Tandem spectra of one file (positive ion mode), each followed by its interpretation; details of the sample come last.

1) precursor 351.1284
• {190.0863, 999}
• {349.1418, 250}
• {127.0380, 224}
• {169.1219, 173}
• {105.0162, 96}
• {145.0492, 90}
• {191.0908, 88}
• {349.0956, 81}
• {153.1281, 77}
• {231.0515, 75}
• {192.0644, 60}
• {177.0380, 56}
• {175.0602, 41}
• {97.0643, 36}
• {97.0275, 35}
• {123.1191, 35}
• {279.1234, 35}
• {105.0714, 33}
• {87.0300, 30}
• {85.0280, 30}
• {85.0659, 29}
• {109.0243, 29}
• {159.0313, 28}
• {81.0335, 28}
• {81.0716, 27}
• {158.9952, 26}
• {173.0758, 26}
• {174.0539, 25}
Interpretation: Tentative composition C14H23O10+. This scan alone may not settle the call. Some main peaks are unassigned, so the spectrum may be mixed. Retention time: 78 s.

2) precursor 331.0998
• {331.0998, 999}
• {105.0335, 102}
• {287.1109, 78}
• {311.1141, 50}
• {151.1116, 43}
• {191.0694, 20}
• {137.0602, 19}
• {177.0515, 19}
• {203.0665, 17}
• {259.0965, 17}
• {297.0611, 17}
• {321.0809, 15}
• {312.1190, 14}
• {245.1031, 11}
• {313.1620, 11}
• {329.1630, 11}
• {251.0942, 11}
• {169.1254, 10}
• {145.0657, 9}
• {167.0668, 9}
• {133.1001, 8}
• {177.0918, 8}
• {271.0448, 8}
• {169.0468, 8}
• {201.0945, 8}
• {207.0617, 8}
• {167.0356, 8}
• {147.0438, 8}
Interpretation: Ion C12H20NaO9+, likely [M+Na]+ of C12H20O9; structure open. Retention time: 80 s.
Annotated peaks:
  m/z 105.0335 C7H5O+
  m/z 133.1001 C10H13+
  m/z 137.0602 C8H9O2+
  m/z 147.0438 C9H7O2+
  m/z 151.1116 C10H15O+
  m/z 167.0668 C7H12NaO3+
  m/z 169.0468 C6H10NaO4+
  m/z 177.0515 C8H10NaO3+
  m/z 191.0694 C11H11O3+
  m/z 207.0617 C9H12NaO4+
  m/z 287.1109 C11H20NaO7+
  m/z 331.0998 C12H20NaO9+ (precursor)
Structure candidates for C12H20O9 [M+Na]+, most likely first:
  CC(C)OC1OC(COC(=O)CC(=O)O)C(O)C(O)C1O (in silico), p=9%
  CC(C)OC1OC(CC(C(=O)O)C(=O)O)C(O)C(O)C1O, p=3%
  CCCOC1OC(COC(=O)CC(=O)O)C(O)C(O)C1O (in silico), p=3%
  something else, p=85%

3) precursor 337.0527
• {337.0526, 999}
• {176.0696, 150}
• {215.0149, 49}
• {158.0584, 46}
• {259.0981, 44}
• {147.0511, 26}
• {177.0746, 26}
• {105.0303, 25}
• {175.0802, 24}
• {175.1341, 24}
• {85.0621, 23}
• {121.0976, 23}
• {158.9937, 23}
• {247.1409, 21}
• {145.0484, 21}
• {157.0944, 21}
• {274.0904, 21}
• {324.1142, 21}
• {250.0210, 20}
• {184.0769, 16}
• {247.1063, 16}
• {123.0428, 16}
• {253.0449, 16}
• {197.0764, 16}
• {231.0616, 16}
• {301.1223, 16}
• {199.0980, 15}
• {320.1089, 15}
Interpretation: Tentative composition C13H14NaO9+. Another ion of the same compound would help confirm this. Retention time: 82 s.

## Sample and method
Organism: Citrus sinensis
MS platform: maXis 4G
Preparation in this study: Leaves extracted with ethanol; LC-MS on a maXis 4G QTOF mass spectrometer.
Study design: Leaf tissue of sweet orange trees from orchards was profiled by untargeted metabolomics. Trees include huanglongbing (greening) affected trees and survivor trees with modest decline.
Sample metadata: material: leaf; method: maXis 4G LC-MS; extract: ethanol
Title: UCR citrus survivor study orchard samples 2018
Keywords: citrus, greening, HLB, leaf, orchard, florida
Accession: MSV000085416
